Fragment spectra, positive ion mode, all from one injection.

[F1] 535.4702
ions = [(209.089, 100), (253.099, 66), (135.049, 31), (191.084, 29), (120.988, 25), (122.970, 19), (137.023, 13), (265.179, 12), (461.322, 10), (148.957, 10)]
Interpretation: The ion is C34H63O4+. A better scan would help confirm this. Observed at 13.5 min.

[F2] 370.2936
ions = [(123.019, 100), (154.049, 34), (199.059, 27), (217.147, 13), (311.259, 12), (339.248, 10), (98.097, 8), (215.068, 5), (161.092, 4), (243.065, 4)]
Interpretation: Tentative composition C21H40NO4+. Observed at 13.7 min.

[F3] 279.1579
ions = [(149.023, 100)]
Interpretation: Ion C16H23O4+, likely [M+H]+ of C16H22O4; structure open. A better scan would help confirm this. Estimated probability 0.82. Observed at 13.9 min.
Chance of each structure for C16H22O4 [M+H]+: Dibutyl phthalate, CCCCOC(=O)c1ccccc1C(=O)OCCCC: 29%; Octyl hydrogen phthalate, CCCCCCCCOC(=O)c1ccccc1C(=O)O: 7%; Diisobutyl phthalate, CC(C)COC(=O)c1ccccc1C(=O)OCC(C)C: 7%; something else: 57%
Peak assignments: 149.023 C8H5O3+

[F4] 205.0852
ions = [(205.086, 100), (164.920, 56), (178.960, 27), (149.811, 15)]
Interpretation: Likely inorganic or metal-containing ion. A better scan would help confirm this. Estimated probability 0.78. Observed at 14.0 min.

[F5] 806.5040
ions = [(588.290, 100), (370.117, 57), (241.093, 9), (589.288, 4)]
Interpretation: Tentative composition C48H69N3NaO6+. A better scan would help confirm this. Observed at 14.1 min.

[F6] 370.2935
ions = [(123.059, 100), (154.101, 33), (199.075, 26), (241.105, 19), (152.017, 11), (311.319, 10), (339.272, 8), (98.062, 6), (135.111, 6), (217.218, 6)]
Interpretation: Tentative composition C21H40NO4+. A better scan would help confirm this. Much of the strong signal is not assigned to this ion. Observed at 14.1 min.

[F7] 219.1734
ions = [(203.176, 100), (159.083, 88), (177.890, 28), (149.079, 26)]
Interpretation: The ion is C15H23O+. A better scan would help confirm this. Much of the strong signal is not assigned to this ion. Observed at 14.2 min.

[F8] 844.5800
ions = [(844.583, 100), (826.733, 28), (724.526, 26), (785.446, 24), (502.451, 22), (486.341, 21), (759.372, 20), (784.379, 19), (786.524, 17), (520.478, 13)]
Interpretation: Tentative composition C49H83NO8P+. A better scan would help confirm this. Observed at 14.3 min.

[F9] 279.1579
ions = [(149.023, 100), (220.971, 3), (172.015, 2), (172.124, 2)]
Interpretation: Ion C16H23O4+, likely [M+H]+ of C16H22O4; structure open. Likely class: Benzene and substituted derivatives. Estimated probability 0.95. Observed at 14.4 min.
Chance of each structure for C16H22O4 [M+H]+: Dibutyl phthalate, CCCCOC(=O)c1ccccc1C(=O)OCCCC: 30%; Diisobutyl phthalate, CC(C)COC(=O)c1ccccc1C(=O)OCC(C)C: 11%; MEHP, CCCCC(CC)COC(=O)c1ccccc1C(=O)O: 8%; Octyl hydrogen phthalate, CCCCCCCCOC(=O)c1ccccc1C(=O)O: 5%; something else: 46%
Peak assignments: 149.023 C8H5O3+

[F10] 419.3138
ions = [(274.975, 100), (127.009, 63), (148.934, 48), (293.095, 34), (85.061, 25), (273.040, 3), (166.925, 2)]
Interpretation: Tentative composition C26H43O4+. A better scan would help confirm this. Much of the strong signal is not assigned to this ion. Observed at 14.9 min.

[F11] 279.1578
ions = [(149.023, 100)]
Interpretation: [M+H]+ of C16H22O4; a weak lead is Dibutyl phthalate, CCCCOC(=O)c1ccccc1C(=O)OCCCC or something close to it. Likely class: Benzene and substituted derivatives. Estimated probability 0.61. Observed at 15.0 min.
Chance of each structure for C16H22O4 [M+H]+: Dibutyl phthalate, CCCCOC(=O)c1ccccc1C(=O)OCCCC: 61%; Diisobutyl phthalate, CC(C)COC(=O)c1ccccc1C(=O)OCC(C)C: 7%; MEHP, CCCCC(CC)COC(=O)c1ccccc1C(=O)O: 6%; Octyl hydrogen phthalate, CCCCCCCCOC(=O)c1ccccc1C(=O)O: 5%; something else: 21%
Peak assignments: 149.023 C8H5O3+

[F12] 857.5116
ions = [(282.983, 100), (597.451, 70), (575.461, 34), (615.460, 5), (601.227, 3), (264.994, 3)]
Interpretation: A weak lead: PI 34:2, C43H79O13P, [M+Na]+. A better scan would help confirm this. Estimated probability 0.67. Observed at 15.0 min.
Peak assignments: 575.461 C34H64NaO5+

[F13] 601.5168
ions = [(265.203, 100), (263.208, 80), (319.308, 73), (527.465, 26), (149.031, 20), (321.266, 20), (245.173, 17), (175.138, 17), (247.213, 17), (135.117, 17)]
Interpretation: Tentative composition C39H69O4+. A better scan would help confirm this. Much of the strong signal is not assigned to this ion. Observed at 15.2 min.

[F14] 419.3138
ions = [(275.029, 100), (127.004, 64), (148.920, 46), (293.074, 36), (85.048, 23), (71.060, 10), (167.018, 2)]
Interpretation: Tentative composition C26H43O4+. A better scan would help confirm this. Much of the strong signal is not assigned to this ion. Observed at 15.4 min.

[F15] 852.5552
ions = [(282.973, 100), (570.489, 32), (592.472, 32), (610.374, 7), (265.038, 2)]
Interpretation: Tentative composition C43H83NO13P+. Another ion of the same compound would help confirm this. Estimated probability 0.67. Observed at 15.4 min.
Peak assignments: 282.973 C6H6NO10P+•

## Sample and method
Source: Homo sapiens
MS platform: LTQ Velos ETD
Study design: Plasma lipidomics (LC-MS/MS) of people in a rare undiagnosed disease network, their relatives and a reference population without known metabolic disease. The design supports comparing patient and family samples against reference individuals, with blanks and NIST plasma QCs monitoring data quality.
Material: blood plasma
Method: LC-MS/MS lipidomics positive mode
Clinical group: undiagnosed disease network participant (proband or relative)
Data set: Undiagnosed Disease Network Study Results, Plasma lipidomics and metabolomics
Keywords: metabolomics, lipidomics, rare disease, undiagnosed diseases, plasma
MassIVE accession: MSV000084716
